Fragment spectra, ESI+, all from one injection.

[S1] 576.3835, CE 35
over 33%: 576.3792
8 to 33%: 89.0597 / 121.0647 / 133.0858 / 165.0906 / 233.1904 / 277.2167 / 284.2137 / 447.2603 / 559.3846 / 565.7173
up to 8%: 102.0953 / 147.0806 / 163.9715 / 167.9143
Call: Low-mass fragments fit 121.0647 C8H9O+, 89.0597 C4H9O2+. Commonly read as 89.0597 (polyethylene glycol unit), though other structures fit. The spectrum may be mixed. It comes off at 3.8 min.

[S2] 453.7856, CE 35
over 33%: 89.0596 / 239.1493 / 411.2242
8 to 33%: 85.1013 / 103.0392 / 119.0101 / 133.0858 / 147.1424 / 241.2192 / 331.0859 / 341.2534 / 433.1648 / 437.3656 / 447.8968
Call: Low-mass fragments fit 103.0392 C4H7O3+, 89.0596 C4H9O2+, 85.1013 C6H13+. Commonly read as 89.0596 (polyethylene glycol unit), though other structures fit. It comes off at 3.8 min.

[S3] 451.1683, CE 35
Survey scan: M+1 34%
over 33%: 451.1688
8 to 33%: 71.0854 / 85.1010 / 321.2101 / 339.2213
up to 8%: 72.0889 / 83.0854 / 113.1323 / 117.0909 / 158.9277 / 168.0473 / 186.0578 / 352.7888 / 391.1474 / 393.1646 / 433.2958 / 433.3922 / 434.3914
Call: Mass differences fit C2H4O2 to 391.1474. Low-mass fragments fit 117.0909 C6H13O2+, 113.1323 C8H17+, 85.1010 C6H13+, 83.0854 C6H11+, 71.0854 C5H11+. It comes off at 3.9 min.

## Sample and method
Organism: Homo sapiens
MS platform: Obitrap ID-X Tribrid
Time: 2-10 days (fresh, pre-placement)
Material: tibial bone
Clinical group: deceased body donor
Decomposition stage: Fresh
Method: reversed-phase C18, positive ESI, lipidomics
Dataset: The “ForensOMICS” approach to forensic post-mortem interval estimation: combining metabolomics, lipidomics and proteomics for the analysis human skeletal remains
